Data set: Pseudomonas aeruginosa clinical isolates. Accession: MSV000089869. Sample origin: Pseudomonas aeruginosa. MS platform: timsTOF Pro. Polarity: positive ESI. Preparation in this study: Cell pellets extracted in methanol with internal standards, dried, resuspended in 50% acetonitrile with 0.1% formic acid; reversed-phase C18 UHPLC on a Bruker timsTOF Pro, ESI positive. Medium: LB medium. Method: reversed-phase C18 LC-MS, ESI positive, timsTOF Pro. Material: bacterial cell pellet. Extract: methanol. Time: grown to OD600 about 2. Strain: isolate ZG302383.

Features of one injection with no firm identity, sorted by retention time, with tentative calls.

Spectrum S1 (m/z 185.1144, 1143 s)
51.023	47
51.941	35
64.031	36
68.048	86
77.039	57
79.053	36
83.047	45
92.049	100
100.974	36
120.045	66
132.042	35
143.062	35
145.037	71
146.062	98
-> Formula: undetermined. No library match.

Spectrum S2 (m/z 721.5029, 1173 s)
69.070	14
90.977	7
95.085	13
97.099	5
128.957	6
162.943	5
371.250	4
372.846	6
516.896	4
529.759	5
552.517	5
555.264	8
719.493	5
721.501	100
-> Small ions: 95.085 C7H11+, 69.070 C5H9+. Formula: undetermined. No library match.

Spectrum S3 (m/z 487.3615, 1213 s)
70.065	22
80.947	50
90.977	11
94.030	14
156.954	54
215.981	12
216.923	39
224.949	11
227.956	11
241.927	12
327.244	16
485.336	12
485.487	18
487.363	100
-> Small ions: 94.030 C5H4NO+, 70.065 C4H8N+. Commonly read as 70.065 (proline immonium), though other structures fit. Formula: undetermined. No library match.

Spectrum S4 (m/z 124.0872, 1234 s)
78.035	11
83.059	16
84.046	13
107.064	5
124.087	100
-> Best ion formula, uncertain: C6H10N3+.

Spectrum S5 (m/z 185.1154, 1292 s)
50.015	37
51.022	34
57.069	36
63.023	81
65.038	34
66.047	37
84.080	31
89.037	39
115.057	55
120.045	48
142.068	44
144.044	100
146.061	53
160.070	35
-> Small ions: 51.022 C4H3+. Formula: undetermined. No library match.

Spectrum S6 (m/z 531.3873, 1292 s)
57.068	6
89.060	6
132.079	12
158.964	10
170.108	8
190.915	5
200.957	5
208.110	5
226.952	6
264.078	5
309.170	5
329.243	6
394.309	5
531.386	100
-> Small ions: 89.060 C4H9O2+. Commonly read as 89.060 (polyethylene glycol unit), though other structures fit. Formula: undetermined. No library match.

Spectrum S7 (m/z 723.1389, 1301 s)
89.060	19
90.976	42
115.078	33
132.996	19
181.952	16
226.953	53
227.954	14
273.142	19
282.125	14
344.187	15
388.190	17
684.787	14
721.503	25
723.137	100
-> Small ions: 89.060 C4H9O2+. Commonly read as 89.060 (polyethylene glycol unit), though other structures fit. Formula: undetermined. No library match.

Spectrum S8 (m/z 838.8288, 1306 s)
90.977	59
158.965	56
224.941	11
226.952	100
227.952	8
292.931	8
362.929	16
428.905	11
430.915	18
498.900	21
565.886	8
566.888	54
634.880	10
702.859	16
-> Probably not a sample metabolite as such: salt cluster ion, C9H16O25P2Na11+.

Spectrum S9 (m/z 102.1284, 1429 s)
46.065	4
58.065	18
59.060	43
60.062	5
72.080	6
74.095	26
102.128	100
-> Small ions: 58.065 C3H8N+, 46.065 C2H8N+. Formula: undetermined. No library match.

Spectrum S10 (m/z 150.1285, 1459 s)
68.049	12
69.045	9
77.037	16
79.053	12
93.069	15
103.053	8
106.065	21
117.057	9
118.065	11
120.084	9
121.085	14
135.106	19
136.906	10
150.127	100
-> Best ion formula, uncertain: C10H16N+. A better scan would help confirm this.

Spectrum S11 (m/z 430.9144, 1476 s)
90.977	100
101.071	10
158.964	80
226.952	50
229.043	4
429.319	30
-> Probably not a sample metabolite as such: salt cluster ion, C6H6O12Na7+.

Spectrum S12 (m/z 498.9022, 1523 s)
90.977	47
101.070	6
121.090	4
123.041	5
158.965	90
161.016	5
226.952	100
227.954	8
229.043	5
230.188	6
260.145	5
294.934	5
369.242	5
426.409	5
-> Likely inorganic or metal-containing ion.
